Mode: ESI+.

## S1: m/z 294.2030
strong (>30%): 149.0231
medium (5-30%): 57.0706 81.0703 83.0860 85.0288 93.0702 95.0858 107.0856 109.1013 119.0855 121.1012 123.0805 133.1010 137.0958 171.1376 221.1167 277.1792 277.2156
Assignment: Ion formula probably C15H29NNaO3+. This ion alone may not settle the call. Eluted at 261 s.

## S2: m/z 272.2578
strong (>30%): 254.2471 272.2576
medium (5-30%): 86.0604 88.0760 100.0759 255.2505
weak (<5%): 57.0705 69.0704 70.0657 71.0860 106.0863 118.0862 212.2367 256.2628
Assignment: C16H34NO2+; most likely C16H33NO2 as [M+H]+. No structure assigned. Confidence 0.80. Eluted at 262 s.
Chance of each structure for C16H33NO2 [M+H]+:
  CCCCCCCCCCCCN1CCOC(O)C1 (in silico) (11%)
  none of these (89%)
Peak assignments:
  57.0705: C4H9+
  86.0604: C4H8NO+
  88.0760: C4H10NO+
  100.0759: C5H10NO+
  106.0863: C4H12NO2+
  254.2471: C16H32NO+ loss of H2O
  272.2576: C16H34NO2+ precursor

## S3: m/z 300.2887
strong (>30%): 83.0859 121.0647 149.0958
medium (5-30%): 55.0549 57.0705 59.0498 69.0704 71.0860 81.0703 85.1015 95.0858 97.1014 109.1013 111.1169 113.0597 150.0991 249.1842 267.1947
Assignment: Ion formula probably C18H38NO2+. Eluted at 265 s.

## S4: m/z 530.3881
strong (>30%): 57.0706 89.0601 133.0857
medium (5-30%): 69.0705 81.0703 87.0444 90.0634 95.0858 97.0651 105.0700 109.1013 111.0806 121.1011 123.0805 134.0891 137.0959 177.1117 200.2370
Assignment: Ion formula probably C25H56NO10+. The call may need more than this one scan. Confidence 0.62. Eluted at 265 s.
Peak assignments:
  57.0706: C4H9+
  69.0705: C5H9+
  81.0703: C6H9+
  87.0444: C4H7O2+
  89.0601: C4H9O2+
  95.0858: C7H11+
  97.0651: C6H9O+
  105.0700: C8H9+
  109.1013: C8H13+
  111.0806: C7H11O+
  123.0805: C8H11O+
  133.0857: C6H13O3+
  137.0959: C9H13O+
  177.1117: C8H17O4+
  200.2370: C13H30N+

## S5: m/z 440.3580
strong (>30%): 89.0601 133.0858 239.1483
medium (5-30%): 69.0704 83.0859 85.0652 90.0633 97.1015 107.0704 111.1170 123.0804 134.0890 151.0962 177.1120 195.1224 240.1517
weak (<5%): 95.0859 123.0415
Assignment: C22H50NO7+; most likely C22H46O7 as [M+NH4]+. No structure assigned. Confidence 0.92. Eluted at 267 s.
Chance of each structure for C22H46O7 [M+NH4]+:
  OCCCCCCCCCCCCOCCOCCOCCOCCOCCO (21%)
  CCCCCCCCCCC(O)COCCOCCOCCOCCOCCO (5%)
  none of these (74%)
Peak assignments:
  69.0704: C5H9+
  83.0859: C6H11+
  85.0652: C5H9O+
  89.0601: C4H9O2+
  95.0859: C7H11+
  97.1015: C7H13+
  107.0704: C4H11O3+
  111.1170: C8H15+
  123.0804: C8H11O+
  133.0858: C6H13O3+
  151.0962: C6H15O4+
  177.1120: C8H17O4+
  195.1224: C8H19O5+
  239.1483: C10H23O6+

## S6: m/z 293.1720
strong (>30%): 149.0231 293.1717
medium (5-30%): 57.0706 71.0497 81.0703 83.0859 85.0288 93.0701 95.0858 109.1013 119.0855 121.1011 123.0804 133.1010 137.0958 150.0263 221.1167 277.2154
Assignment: Ion formula probably C15H26NaO4+. This ion alone may not settle the call. Eluted at 272 s.

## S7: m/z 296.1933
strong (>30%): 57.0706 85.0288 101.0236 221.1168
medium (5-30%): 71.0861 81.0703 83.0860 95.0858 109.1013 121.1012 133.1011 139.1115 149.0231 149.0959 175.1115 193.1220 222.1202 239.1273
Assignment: By mass alone: 139.1115 C9H15O+, 109.1013 C8H13+, 101.0236 C4H5O3+, 95.0858 C7H11+, 85.0288 C4H5O2+, 83.0860 C6H11+, 81.0703 C6H9+. Formula: undetermined. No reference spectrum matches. Eluted at 279 s.

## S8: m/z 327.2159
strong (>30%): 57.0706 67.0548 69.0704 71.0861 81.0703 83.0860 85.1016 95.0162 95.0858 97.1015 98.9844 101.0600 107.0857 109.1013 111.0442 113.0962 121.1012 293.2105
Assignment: Ion formula probably C18H31O5+. The call may need more than this one scan. Confidence 0.69. Eluted at 283 s.
Peak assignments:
  57.0706: C4H9+
  67.0548: C5H7+
  69.0704: C5H9+
  71.0861: C5H11+
  81.0703: C6H9+
  83.0860: C6H11+
  85.1016: C6H13+
  95.0858: C7H11+
  97.1015: C7H13+
  101.0600: C5H9O2+
  107.0857: C8H11+
  109.1013: C8H13+
  111.0442: C6H7O2+
  113.0962: C7H13O+

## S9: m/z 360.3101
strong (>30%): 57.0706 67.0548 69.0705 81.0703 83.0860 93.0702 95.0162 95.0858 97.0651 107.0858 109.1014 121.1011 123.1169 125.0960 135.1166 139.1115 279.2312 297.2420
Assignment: Ion formula probably C20H42NO4+. Confidence 0.83. Eluted at 285 s.
Peak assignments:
  57.0706: C4H9+
  67.0548: C5H7+
  69.0705: C5H9+
  81.0703: C6H9+
  83.0860: C6H11+
  93.0702: C7H9+
  95.0858: C7H11+
  97.0651: C6H9O+
  107.0858: C8H11+
  109.1014: C8H13+
  125.0960: C8H13O+
  139.1115: C9H15O+
  279.2312: C18H31O2+ loss of C2H11NO2
  297.2420: C18H33O3+ loss of C2H9NO

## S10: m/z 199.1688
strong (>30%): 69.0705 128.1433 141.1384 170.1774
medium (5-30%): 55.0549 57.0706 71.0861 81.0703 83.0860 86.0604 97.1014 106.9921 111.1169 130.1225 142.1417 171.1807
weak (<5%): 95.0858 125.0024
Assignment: C12H23O2+; most likely C12H22O2 as [M+H]+. No structure assigned. Much of the strong signal is not assigned to this ion. Eluted at 285 s.

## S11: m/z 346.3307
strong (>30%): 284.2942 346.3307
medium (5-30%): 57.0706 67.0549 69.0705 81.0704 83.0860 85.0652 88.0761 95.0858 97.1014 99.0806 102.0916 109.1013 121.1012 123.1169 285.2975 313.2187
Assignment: Ion formula probably C20H44NO3+. Confidence 0.83. Eluted at 291 s.
Peak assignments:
  57.0706: C4H9+
  67.0549: C5H7+
  69.0705: C5H9+
  81.0704: C6H9+
  83.0860: C6H11+
  85.0652: C5H9O+
  88.0761: C4H10NO+
  95.0858: C7H11+
  97.1014: C7H13+
  99.0806: C6H11O+
  102.0916: C5H12NO+
  109.1013: C8H13+
  284.2942: C18H38NO+ loss of C2H6O2
  346.3307: C20H44NO3+ precursor

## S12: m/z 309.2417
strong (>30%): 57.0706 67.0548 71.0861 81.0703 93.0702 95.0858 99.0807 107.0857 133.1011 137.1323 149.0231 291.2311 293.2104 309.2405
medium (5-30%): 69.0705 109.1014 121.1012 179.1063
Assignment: C19H33O3+; most likely C19H32O3 as [M+H]+. No structure assigned. Confidence 0.84. Eluted at 296 s.
Peak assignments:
  57.0706: C4H9+
  67.0548: C5H7+
  69.0705: C5H9+
  71.0861: C5H11+
  81.0703: C6H9+
  93.0702: C7H9+
  95.0858: C7H11+
  99.0807: C6H11O+
  107.0857: C8H11+
  109.1014: C8H13+
  133.1011: C10H13+
  137.1323: C10H17+
  179.1063: C11H15O2+
  293.2104: C18H29O3+ loss of CH4
  309.2405: C19H33O3+ precursor

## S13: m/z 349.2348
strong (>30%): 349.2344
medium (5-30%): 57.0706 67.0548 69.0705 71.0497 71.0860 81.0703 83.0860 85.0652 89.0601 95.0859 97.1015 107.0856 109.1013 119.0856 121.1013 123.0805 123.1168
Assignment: C19H34NaO4+; most likely C19H34O4 as [M+Na]+. No structure assigned. Confidence 0.70. Eluted at 297 s.
Peak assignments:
  57.0706: C4H9+
  67.0548: C5H7+
  69.0705: C5H9+
  71.0497: C4H7O+
  71.0860: C5H11+
  81.0703: C6H9+
  83.0860: C6H11+
  85.0652: C5H9O+
  95.0859: C7H11+
  97.1015: C7H13+
  107.0856: C8H11+
  109.1013: C8H13+
  119.0856: C9H11+
  123.0805: C8H11O+
  349.2344: C19H34NaO4+ precursor

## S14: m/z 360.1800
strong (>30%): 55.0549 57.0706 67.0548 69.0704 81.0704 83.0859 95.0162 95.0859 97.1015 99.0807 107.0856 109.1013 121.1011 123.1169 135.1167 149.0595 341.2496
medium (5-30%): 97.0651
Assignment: C20H26NO5+; most likely C20H22O5 as [M+NH4]+. No structure assigned. Confidence 0.76. Eluted at 298 s.
Peak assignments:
  55.0549: C4H7+
  57.0706: C4H9+
  67.0548: C5H7+
  69.0704: C5H9+
  81.0704: C6H9+
  83.0859: C6H11+
  95.0859: C7H11+
  97.0651: C6H9O+
  97.1015: C7H13+
  99.0807: C6H11O+
  107.0856: C8H11+
  109.1013: C8H13+
  149.0595: C9H9O2+

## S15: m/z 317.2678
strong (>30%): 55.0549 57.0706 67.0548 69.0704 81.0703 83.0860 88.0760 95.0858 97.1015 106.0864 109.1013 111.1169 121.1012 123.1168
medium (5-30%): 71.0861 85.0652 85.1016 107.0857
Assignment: Likely 9,10-Dihydroxystearic acid, CCCCCCCCC(O)C(O)CCCCCCCC(=O)O or a close isomer (C18H36O4, [M+H]+). Confidence 0.81. Eluted at 300 s.
Peak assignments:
  55.0549: C4H7+
  57.0706: C4H9+
  67.0548: C5H7+
  69.0704: C5H9+
  71.0861: C5H11+
  81.0703: C6H9+
  83.0860: C6H11+
  85.0652: C5H9O+
  85.1016: C6H13+
  95.0858: C7H11+
  97.1015: C7H13+
  107.0857: C8H11+
  109.1013: C8H13+
  111.1169: C8H15+

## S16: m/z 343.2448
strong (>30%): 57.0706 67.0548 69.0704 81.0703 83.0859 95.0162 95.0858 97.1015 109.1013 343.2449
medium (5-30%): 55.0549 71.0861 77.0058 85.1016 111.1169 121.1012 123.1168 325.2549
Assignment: C17H36NaO5+; most likely C17H36O5 as [M+Na]+. No structure assigned. Likely class: Organooxygen compounds. This ion alone may not settle the call. Confidence 0.93. Eluted at 302 s.
Peak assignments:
  55.0549: C4H7+
  57.0706: C4H9+
  67.0548: C5H7+
  69.0704: C5H9+
  71.0861: C5H11+
  81.0703: C6H9+
  83.0859: C6H11+
  85.1016: C6H13+
  95.0858: C7H11+
  97.1015: C7H13+
  109.1013: C8H13+
  111.1169: C8H15+
  343.2449: C17H36NaO5+ precursor

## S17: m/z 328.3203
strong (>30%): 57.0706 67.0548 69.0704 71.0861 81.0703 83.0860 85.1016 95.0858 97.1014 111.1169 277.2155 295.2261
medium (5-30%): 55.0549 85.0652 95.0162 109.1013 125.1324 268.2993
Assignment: C20H42NO2+; most likely C20H41NO2 as [M+H]+. No structure assigned. Confidence 0.83. Eluted at 303 s.
Peak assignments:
  55.0549: C4H7+
  57.0706: C4H9+
  67.0548: C5H7+
  69.0704: C5H9+
  71.0861: C5H11+
  81.0703: C6H9+
  83.0860: C6H11+
  85.0652: C5H9O+
  85.1016: C6H13+
  95.0858: C7H11+
  97.1014: C7H13+
  109.1013: C8H13+
  111.1169: C8H15+
  125.1324: C9H17+
  268.2993: C18H38N+ loss of C2H4O2

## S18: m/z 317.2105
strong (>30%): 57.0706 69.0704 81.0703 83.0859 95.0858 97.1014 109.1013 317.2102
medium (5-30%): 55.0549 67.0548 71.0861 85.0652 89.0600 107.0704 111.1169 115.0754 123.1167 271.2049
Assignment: Ion formula probably C20H29O3+. Confidence 0.56. Eluted at 303 s.
Peak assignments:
  55.0549: C4H7+
  57.0706: C4H9+
  67.0548: C5H7+
  69.0704: C5H9+
  71.0861: C5H11+
  81.0703: C6H9+
  83.0859: C6H11+
  85.0652: C5H9O+
  95.0858: C7H11+
  97.1014: C7H13+
  107.0704: C4H11O3+
  109.1013: C8H13+
  111.1169: C8H15+
  115.0754: C6H11O2+
  271.2049: C19H27O+ loss of CH2O2
  317.2102: C20H29O3+ precursor

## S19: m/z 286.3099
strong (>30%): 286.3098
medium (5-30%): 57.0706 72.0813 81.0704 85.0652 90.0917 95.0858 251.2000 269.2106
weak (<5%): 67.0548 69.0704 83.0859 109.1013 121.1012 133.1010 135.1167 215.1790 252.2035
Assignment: Composition C18H40NO+; not identified further. This scan alone may not settle the call. Confidence 0.94. Eluted at 305 s.
Peak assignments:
  57.0706: C4H9+
  67.0548: C5H7+
  69.0704: C5H9+
  72.0813: C4H10N+
  81.0704: C6H9+
  83.0859: C6H11+
  85.0652: C5H9O+
  90.0917: C4H12NO+
  95.0858: C7H11+
  109.1013: C8H13+
  286.3098: C18H40NO+ precursor

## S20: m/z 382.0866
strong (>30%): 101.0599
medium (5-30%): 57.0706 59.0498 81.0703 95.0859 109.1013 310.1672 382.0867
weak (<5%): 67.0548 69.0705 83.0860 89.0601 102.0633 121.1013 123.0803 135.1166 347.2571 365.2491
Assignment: By mass alone: 109.1013 C8H13+, 101.0599 C5H9O2+, 95.0859 C7H11+, 81.0703 C6H9+. Ranked ion formulas (unconfirmed): C11H22NNaO10P+, score 0.10. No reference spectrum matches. Eluted at 306 s.

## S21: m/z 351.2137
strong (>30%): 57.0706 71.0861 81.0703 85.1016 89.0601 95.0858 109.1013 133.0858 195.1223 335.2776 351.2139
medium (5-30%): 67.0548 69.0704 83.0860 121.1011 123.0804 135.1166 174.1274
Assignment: C18H32NaO5+; most likely C18H32O5 as [M+Na]+. No structure assigned. This ion alone may not settle the call. Confidence 0.87. Eluted at 308 s.
Peak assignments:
  57.0706: C4H9+
  67.0548: C5H7+
  69.0704: C5H9+
  71.0861: C5H11+
  81.0703: C6H9+
  83.0860: C6H11+
  85.1016: C6H13+
  95.0858: C7H11+
  109.1013: C8H13+
  123.0804: C8H11O+
  195.1223: C8H19O5+
  351.2139: C18H32NaO5+ precursor

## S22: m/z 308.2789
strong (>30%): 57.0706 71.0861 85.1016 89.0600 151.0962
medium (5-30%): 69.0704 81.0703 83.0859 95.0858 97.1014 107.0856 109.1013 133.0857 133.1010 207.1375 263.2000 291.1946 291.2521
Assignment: Tentatively 2-[2-(2-decoxyethoxy)ethoxy]ethanol, CCCCCCCCCCOCCOCCOCCO or a related isomer (C16H34O4, [M+NH4]+). Confidence 0.50. Eluted at 309 s.
Chance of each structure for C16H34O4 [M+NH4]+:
  2-[2-(2-decoxyethoxy)ethoxy]ethanol, CCCCCCCCCCOCCOCCOCCO (38%)
  2-[2-[2-(7-methylnonoxy)ethoxy]ethoxy]ethanol, CCC(C)CCCCCCOCCOCCOCCO (4%)
  2-[2-[2-(8-methylnonoxy)ethoxy]ethoxy]ethanol, CC(C)CCCCCCCOCCOCCOCCO (4%)
  2-[2-[2-(3-methylnonoxy)ethoxy]ethoxy]ethanol, CCCCCCC(C)CCOCCOCCOCCO (3%)
  none of these (51%)
Peak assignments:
  57.0706: C4H9+
  69.0704: C5H9+
  71.0861: C5H11+
  81.0703: C6H9+
  83.0859: C6H11+
  85.1016: C6H13+
  95.0858: C7H11+
  97.1014: C7H13+
  107.0856: C8H11+
  109.1013: C8H13+
  133.1010: C10H13+
  151.0962: C6H15O4+

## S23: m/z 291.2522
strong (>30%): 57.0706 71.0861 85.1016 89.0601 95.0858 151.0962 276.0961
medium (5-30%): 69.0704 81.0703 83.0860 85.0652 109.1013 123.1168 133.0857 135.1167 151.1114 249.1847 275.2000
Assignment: Tentatively 2-[2-(2-decoxyethoxy)ethoxy]ethanol, CCCCCCCCCCOCCOCCOCCO or a related isomer (C16H34O4, [M+H]+). Likely class: Organooxygen compounds. Confidence 0.51. Eluted at 309 s.
Chance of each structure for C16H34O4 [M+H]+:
  2-[2-(2-decoxyethoxy)ethoxy]ethanol, CCCCCCCCCCOCCOCCOCCO (43%)
  none of these (57%)
Peak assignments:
  57.0706: C4H9+
  69.0704: C5H9+
  71.0861: C5H11+
  81.0703: C6H9+
  83.0860: C6H11+
  85.0652: C5H9O+
  85.1016: C6H13+
  95.0858: C7H11+
  109.1013: C8H13+
  151.0962: C6H15O4+
  151.1114: C10H15O+

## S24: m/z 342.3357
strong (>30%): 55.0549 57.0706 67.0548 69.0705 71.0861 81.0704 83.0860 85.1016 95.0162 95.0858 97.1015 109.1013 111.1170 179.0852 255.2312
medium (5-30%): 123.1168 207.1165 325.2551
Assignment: C21H44NO2+; most likely C21H40O2 as [M+NH4]+. No structure assigned. Confidence 0.84. Eluted at 311 s.
Peak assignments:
  55.0549: C4H7+
  57.0706: C4H9+
  67.0548: C5H7+
  69.0705: C5H9+
  71.0861: C5H11+
  81.0704: C6H9+
  83.0860: C6H11+
  85.1016: C6H13+
  95.0858: C7H11+
  97.1015: C7H13+
  109.1013: C8H13+
  111.1170: C8H15+
  255.2312: C16H31O2+ loss of C5H13N

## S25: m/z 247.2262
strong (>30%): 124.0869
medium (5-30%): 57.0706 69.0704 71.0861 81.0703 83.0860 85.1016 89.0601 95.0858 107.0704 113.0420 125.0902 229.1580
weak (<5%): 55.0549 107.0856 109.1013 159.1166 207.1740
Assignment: C14H31O3+; most likely C14H30O3 as [M+H]+. No structure assigned. Eluted at 312 s.

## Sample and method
Acquired on: Q Exactive
Run type: blank
Title: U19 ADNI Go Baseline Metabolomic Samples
